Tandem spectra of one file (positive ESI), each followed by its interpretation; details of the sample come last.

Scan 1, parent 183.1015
183.1025 (343, precursor), 170.0572 (999), 169.0517 (322), 165.0914 (631, C10H13O2+ (H2O lost)), 157.0517 (80), 155.1085 (207), 155.0723 (327), 155.0352 (101), 154.0640 (112), 153.0545 (698, C8H9O3+ (C2H6 lost)), 147.0819 (103), 140.0478 (119, C7H8O3+•), 137.0977 (468), 127.0763 (116, C7H11O2+ (C3H4O lost)), 125.0598 (933, C7H9O2+ (C3H6O lost)), 123.0821 (573), 123.0442 (959, C7H7O2+ (C3H8O lost)), 121.1022 (110, C9H13+ (CH2O3 lost)), 121.0661 (79), 119.0869 (197), 111.0817 (89), 109.1016 (477, C8H13+ (C2H2O3 lost)), 109.0659 (92, C7H9O+ (C3H6O2 lost)), 107.0869 (92), 105.0352 (228), 99.0444 (418, C5H7O2+ (C5H8O lost)), 97.1025 (269), 97.0653 (353, C6H9O+ (C4H6O2 lost)), 96.0899 (91), 95.0859 (778, C7H11+ (C3H4O3 lost)), 95.0497 (868, C6H7O+ (C4H8O2 lost)), 93.0712 (244), 85.0660 (188), 83.0861 (343, C6H11+), 83.0501 (188, C5H7O+), 81.0705 (576, C6H9+)
ID: Ion C10H15O3+, likely [M+H]+ of C10H14O3; structure open. RT = 0.4 min

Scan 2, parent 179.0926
179.0950 (155, precursor), 163.0776 (94), 161.0616 (118), 151.0766 (47), 147.0439 (388, C7H5N3O+•), 137.0822 (999, C6H9N4+ (C2H2O lost)), 137.0613 (127), 135.0819 (133), 133.1027 (87), 123.0454 (46), 121.0662 (102), 119.0863 (58), 119.0494 (181), 107.0867 (42), 95.0865 (72), 95.0608 (238, C5H7N2+ (C3H4N2O lost)), 95.0508 (142), 93.0712 (122), 91.0557 (92)
ID: Ion formula probably C8H11N4O+. A better scan would help confirm this. RT = 0.4 min

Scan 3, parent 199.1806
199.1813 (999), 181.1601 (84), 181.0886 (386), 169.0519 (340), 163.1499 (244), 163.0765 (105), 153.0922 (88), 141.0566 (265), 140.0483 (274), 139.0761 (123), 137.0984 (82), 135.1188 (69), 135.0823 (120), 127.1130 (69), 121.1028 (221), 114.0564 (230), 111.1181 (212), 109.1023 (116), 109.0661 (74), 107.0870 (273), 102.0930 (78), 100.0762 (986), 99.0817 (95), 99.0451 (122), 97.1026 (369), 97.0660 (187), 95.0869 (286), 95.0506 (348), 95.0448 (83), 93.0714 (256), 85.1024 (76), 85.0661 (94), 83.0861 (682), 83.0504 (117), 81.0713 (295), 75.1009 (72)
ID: Reads as inorganic or metal-containing ion. A better scan would help confirm this. RT = 0.4 min

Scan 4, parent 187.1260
187.1262 (468, precursor), 142.0696 (54, C7H12NS+ (C2H7N lost)), 141.0921 (85), 117.0707 (44), 109.0662 (55), 95.0868 (62), 95.0506 (47), 88.0220 (999, C3H6NS+ (C6H13N lost)), 83.0868 (217), 81.0711 (64)
ID: Tentatively 3-cyclohexyl-1,1-dimethylthiourea, CN(C)C(=S)NC1CCCCC1 (C9H18N2S, [M+H]+). RT = 0.5 min.
Structure candidates for C9H18N2S [M+H]+, most likely first: 65% 3-cyclohexyl-1,1-dimethylthiourea, CN(C)C(=S)NC1CCCCC1 | 35% something else

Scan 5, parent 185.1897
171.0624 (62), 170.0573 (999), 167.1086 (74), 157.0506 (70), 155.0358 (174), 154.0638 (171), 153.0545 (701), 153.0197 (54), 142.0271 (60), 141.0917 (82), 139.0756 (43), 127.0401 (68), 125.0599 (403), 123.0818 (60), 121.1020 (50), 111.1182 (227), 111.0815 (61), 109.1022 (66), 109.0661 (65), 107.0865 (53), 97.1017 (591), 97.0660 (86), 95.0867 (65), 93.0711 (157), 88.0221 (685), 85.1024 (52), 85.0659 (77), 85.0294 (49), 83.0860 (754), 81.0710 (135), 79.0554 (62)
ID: Ion C12H25O+, likely [M+H]+ of C12H24O; structure open. Much of the strong signal is not assigned to this ion. RT = 0.5 min

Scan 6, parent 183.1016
183.1014 (348, precursor), 170.0596 (999), 169.0522 (245), 165.0931 (433), 157.0509 (70), 155.1080 (79), 155.0722 (271), 155.0356 (183), 153.0546 (649, C8H9O3+ (C2H6 lost)), 153.0200 (83), 147.0823 (182), 140.0483 (207), 137.0963 (351, C9H13O+ (CH2O2 lost)), 125.0977 (70), 125.0599 (745, C7H9O2+ (C3H6O lost)), 123.1182 (91), 123.0806 (513, C8H11O+ (C2H4O2 lost)), 123.0442 (586, C7H7O2+ (C3H8O lost)), 121.1022 (69, C9H13+ (CH2O3 lost)), 119.0866 (86, C9H11+ (CH2O2 + H2O lost)), 111.0816 (67, C7H11O+ (C3H4O2 lost)), 109.1027 (310), 109.0662 (178), 105.0710 (67, C8H9+ (C2H6O3 lost)), 105.0353 (67), 99.0446 (297, C5H7O2+ (C5H8O lost)), 97.1025 (248), 97.0662 (227), 95.0860 (670, C7H11+ (C3H4O3 lost)), 95.0496 (582, C6H7O+ (C4H8O2 lost)), 93.0704 (332, C7H9+ (C3H6O3 lost)), 85.0660 (162), 83.0869 (292), 83.0503 (72), 81.0705 (371, C6H9+), 79.0554 (77, C6H7+)
ID: Ion C10H15O3+, likely [M+H]+ of C10H14O3; structure open. RT = 0.5 min

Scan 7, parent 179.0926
179.0948 (139, precursor), 163.0773 (91), 161.0831 (43, C8H9N4+ (H2O lost)), 161.0617 (117), 147.0439 (311, C7H5N3O+•), 137.0821 (999, C6H9N4+ (C2H2O lost)), 137.0608 (90), 135.0807 (165), 133.1026 (94), 121.1020 (47), 121.0661 (91), 119.0491 (202), 107.0868 (82), 107.0505 (42), 105.0714 (80), 95.0868 (44), 95.0608 (304, C5H7N2+ (C3H4N2O lost)), 95.0504 (129), 93.0712 (88), 91.0555 (78), 81.0711 (89)
ID: Ion formula probably C8H11N4O+. A better scan would help confirm this. RT = 0.5 min

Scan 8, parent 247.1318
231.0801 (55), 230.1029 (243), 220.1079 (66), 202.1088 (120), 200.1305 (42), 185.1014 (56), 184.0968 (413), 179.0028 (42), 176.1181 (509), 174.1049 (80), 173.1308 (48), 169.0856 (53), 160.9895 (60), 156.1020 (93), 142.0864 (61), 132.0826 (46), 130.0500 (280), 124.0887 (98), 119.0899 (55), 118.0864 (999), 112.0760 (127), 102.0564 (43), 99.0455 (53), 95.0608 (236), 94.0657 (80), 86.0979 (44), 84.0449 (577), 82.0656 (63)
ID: Fragments with one fitting formula: 112.0760 C6H10NO+, 95.0608 C5H7N2+, 94.0657 C6H8N+, 84.0449 C4H6NO+, 82.0656 C5H8N+. Possible markers: 84.0449 (glutamate or glutamine fragment). RT = 0.5 min

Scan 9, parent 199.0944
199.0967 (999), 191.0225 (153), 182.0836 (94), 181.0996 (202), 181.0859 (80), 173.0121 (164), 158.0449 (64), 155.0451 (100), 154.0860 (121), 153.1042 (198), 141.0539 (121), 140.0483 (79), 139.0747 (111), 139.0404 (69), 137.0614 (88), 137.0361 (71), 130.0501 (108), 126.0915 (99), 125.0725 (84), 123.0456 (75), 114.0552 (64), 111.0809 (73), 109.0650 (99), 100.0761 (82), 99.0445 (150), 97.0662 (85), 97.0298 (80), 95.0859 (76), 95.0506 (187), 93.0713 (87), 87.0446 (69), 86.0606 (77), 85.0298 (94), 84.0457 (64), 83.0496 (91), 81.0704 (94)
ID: Ion formula probably C10H15O4+. RT = 0.5 min

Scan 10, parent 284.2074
267.1377 (47), 261.0096 (79), 253.0880 (78), 240.1529 (146), 239.1488 (999, C10H23O6+ (C2H7N lost)), 225.1115 (58), 211.1101 (43), 199.0082 (77), 183.1127 (358), 177.1145 (85), 152.0584 (105), 151.0977 (42, C6H15O4+), 134.0901 (43), 133.0860 (650), 127.0765 (42, C7H11O2+), 121.0662 (79), 116.0722 (171), 99.0453 (50), 95.0869 (43), 95.0499 (59, C6H7O+), 89.0602 (700, C4H9O2+), 88.0769 (43), 81.0712 (84)
ID: Ion C12H30NO6+, likely [M+NH4]+ of C12H26O6; structure open. Class: Organooxygen compounds. A better scan would help confirm this. RT = 0.7 min.
Structure candidates for C12H26O6 [M+NH4]+, most likely first: 49% 3,6,9,12,15-Pentaoxaheptadecan-1-ol, CCOCCOCCOCCOCCOCCO | 51% something else

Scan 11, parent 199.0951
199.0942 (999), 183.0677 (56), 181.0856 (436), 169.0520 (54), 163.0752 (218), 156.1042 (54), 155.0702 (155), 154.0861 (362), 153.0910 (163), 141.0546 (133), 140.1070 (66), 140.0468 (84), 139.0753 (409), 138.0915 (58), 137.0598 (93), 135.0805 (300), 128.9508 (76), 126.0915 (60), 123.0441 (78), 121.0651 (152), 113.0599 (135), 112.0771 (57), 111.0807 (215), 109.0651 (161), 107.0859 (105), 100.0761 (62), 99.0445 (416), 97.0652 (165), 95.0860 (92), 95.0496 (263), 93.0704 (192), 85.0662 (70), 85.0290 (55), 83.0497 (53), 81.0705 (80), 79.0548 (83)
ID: Neutral losses: H2O to 181.0856, 2 H2O to 163.0752, C2H4O2 to 139.0753, CH2O2 + H2O to 135.0805. Fragments with one fitting formula: 138.0915 C8H12NO+, 135.0805 C9H11O+, 126.0915 C7H12NO+, 123.0441 C7H7O2+, 121.0651 C8H9O+, 113.0599 C6H9O2+, 111.0807 C7H11O+, 109.0651 C7H9O+, 107.0859 C8H11+, 99.0445 C5H7O2+, 97.0652 C6H9O+, 95.0860 C7H11+, 95.0496 C6H7O+, 93.0704 C7H9+, 85.0290 C4H5O2+, 83.0497 C5H7O+. RT = 0.7 min

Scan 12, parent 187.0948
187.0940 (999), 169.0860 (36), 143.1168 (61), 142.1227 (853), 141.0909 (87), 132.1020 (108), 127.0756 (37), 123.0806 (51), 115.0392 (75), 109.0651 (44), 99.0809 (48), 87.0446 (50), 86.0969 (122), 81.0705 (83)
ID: Fragments with one fitting formula: 123.0806 C8H11O+, 115.0392 C5H7O3+. RT = 0.7 min

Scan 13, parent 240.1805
223.1366 (54), 223.1117 (84), 223.0623 (104), 196.1302 (83), 195.1226 (999, C8H19O5+ (C2H7N lost)), 194.9459 (68), 181.1000 (77), 181.0870 (58), 181.0520 (119), 180.1033 (120), 177.1147 (62), 175.0965 (156), 167.0722 (59), 164.1093 (161), 163.0772 (56), 150.0549 (120), 139.0767 (55), 139.0521 (83), 137.0981 (65), 135.0822 (62), 133.0860 (268), 125.0612 (60), 123.0819 (72), 111.0817 (53), 109.0664 (85), 107.0871 (66), 101.0609 (53), 99.0445 (112, C5H7O2+), 97.0664 (61), 95.0870 (68), 95.0497 (151, C6H7O+), 93.0713 (73), 89.0602 (482, C4H9O2+), 87.0446 (132, C4H7O2+), 83.0504 (55), 81.0713 (63)
ID: Ion formula probably C10H26NO5+. RT = 0.8 min

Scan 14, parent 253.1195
253.1183 (725, precursor), 236.1108 (151), 235.1075 (999, C12H15N2O3+ (H2O lost)), 235.0741 (90), 217.0974 (43, C12H13N2O2+ (2 H2O lost)), 159.0551 (40, C9H7N2O+ (C3H10O3 lost)), 139.0499 (43, C6H7N2O2+), 121.0397 (297, C6H5N2O+), 97.0651 (107, C6H9O+)
ID: Ion C12H17N2O4+, likely [M+H]+ of C12H16N2O4; structure open. RT = 0.8 min

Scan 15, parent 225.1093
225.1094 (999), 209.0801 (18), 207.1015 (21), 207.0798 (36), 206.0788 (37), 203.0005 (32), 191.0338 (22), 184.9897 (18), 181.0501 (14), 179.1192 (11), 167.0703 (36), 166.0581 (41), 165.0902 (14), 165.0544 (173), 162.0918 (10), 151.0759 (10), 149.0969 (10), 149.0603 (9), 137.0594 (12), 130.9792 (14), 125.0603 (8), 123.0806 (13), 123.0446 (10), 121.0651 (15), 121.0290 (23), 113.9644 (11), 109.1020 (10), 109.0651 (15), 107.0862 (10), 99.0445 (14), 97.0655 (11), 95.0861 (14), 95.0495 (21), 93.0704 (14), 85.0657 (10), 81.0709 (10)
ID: Fragments with one fitting formula: 109.1020 C8H13+, 99.0445 C5H7O2+, 97.0655 C6H9O+, 95.0861 C7H11+. RT = 0.8 min

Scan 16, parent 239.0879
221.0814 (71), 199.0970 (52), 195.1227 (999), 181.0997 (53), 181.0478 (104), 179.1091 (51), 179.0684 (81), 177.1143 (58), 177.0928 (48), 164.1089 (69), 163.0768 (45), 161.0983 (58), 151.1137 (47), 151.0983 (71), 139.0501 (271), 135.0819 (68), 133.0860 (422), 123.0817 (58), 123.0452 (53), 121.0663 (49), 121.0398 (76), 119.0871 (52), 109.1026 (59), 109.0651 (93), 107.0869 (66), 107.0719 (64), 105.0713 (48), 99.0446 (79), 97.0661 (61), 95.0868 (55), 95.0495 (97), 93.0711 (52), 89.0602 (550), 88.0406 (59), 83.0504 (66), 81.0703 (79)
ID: Fragments with one fitting formula: 109.0651 C7H9O+, 99.0446 C5H7O2+, 95.0495 C6H7O+, 89.0602 C4H9O2+, 81.0703 C6H9+. Possible markers: 89.0602 (polyethylene glycol unit). RT = 0.8 min

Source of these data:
Source given for the study: environmental samples
MS platform: Q Exactive
Preparation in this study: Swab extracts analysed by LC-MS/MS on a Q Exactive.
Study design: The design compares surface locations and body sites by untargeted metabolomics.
Area: passenger
Material: car surface swab
Data set: MS Human habitat Group 3
Keywords: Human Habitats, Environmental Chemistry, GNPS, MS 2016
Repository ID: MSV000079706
